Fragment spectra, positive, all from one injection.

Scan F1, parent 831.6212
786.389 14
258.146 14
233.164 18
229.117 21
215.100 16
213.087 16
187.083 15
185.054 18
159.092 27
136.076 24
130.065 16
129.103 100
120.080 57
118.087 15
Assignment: Low-mass fragments fit 130.065 C9H8N+, 129.103 C6H13N2O+, 120.080 C8H10N+, 118.087 C5H12NO2+. No formula scored well. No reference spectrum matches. Eluted at 6.6 min.

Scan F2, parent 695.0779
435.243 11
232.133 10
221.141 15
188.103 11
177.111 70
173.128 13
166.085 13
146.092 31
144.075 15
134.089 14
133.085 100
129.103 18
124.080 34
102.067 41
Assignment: Low-mass fragments fit 129.103 C6H13N2O+. No formula scored well. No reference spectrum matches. Eluted at 5.7 min.

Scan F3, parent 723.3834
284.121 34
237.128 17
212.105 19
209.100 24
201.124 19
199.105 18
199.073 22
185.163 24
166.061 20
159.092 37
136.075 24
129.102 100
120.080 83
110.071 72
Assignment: Ion formula probably C41H51N6O6+. Eluted at 6.8 min.
Assigned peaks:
m/z 110.071 C5H8N3+
m/z 120.080 C8H10N+
m/z 129.102 C6H13N2O+
m/z 136.075 C8H10NO+
m/z 159.092 C10H11N2+
m/z 166.061 C7H8N3O2+
m/z 201.124 C9H17N2O3+

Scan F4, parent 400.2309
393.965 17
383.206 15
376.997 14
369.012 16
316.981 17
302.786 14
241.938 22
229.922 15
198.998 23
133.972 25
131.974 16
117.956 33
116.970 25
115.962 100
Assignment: Precursor loses NH3 to 383.206. No formula scored well. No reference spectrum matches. Eluted at 12.2 min.

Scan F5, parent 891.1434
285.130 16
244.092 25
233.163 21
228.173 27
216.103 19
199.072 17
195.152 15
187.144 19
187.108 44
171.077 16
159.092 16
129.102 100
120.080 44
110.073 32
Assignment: Low-mass fragments fit 120.080 C8H10N+. No formula scored well. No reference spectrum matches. Eluted at 6.6 min.

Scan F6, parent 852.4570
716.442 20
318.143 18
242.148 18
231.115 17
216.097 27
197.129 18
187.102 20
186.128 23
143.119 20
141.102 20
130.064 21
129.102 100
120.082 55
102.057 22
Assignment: Low-mass fragments fit 143.119 C7H15N2O+, 130.064 C9H8N+. No formula scored well. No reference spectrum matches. Eluted at 6.7 min.

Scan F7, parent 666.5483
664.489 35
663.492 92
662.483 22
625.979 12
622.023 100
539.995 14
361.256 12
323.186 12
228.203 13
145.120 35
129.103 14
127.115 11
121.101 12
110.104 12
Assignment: Low-mass fragments fit 121.101 C9H13+. No formula scored well. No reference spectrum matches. Eluted at 11.0 min.

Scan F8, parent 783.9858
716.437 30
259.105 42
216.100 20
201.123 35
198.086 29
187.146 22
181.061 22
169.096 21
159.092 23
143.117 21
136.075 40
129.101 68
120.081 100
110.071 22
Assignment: Low-mass fragments fit 120.081 C8H10N+. No formula scored well. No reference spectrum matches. Eluted at 6.8 min.

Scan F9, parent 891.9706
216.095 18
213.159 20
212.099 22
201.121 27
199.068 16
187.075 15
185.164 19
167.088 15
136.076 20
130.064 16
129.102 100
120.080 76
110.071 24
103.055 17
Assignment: Low-mass fragments fit 120.080 C8H10N+, 103.055 C8H7+. No formula scored well. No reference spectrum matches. Eluted at 6.8 min.

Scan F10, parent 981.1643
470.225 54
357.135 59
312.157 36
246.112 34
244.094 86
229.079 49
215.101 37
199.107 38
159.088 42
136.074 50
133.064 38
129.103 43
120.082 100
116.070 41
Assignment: Low-mass fragments fit 129.103 C6H13N2O+, 116.070 C5H10NO2+. No formula scored well. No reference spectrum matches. Eluted at 7.1 min.

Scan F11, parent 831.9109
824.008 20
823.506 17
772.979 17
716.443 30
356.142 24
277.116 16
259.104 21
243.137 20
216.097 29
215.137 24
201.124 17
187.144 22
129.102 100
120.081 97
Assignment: Low-mass fragments fit 120.081 C8H10N+. No formula scored well. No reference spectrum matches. Eluted at 6.7 min.

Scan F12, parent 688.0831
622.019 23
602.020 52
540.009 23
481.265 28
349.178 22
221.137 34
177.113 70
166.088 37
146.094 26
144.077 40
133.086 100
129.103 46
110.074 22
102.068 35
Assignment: Low-mass fragments fit 129.103 C6H13N2O+. No formula scored well. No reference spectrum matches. Eluted at 5.7 min.

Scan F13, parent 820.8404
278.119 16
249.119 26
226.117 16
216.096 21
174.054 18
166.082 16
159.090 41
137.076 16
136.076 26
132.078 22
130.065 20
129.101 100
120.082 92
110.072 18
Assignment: Low-mass fragments fit 130.065 C9H8N+. No formula scored well. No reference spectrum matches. Eluted at 6.1 min.

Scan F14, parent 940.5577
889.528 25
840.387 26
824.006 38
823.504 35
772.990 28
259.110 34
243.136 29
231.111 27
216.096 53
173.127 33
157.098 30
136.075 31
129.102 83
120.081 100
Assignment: Low-mass fragments fit 120.081 C8H10N+. No formula scored well. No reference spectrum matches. Eluted at 6.8 min.

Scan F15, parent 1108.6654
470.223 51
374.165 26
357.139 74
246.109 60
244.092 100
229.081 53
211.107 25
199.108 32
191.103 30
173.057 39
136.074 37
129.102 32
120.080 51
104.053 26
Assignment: Low-mass fragments fit 120.080 C8H10N+. No formula scored well. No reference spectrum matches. Eluted at 7.1 min.

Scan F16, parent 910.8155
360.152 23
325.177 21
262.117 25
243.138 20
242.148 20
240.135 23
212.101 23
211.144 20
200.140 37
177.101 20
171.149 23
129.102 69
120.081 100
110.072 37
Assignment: Low-mass fragments fit 120.081 C8H10N+. No formula scored well. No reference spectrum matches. Eluted at 6.7 min.

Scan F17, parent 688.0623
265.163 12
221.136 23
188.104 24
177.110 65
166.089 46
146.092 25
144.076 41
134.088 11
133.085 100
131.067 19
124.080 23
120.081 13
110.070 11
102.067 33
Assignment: Low-mass fragments fit 144.076 C5H10N3O2+, 120.081 C8H10N+. No formula scored well. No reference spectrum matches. Eluted at 5.7 min.

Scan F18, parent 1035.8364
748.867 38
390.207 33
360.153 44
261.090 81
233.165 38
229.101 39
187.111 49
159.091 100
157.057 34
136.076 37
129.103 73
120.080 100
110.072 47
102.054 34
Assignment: Low-mass fragments fit 136.076 C8H10NO+, 102.054 C4H8NO2+. No formula scored well. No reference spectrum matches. Eluted at 6.3 min.

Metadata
Species: Homo sapiens
MS platform: maXis
Sample: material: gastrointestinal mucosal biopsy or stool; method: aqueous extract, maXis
Data set: Human dataset
Tags: Human, Gastrointestinal tract
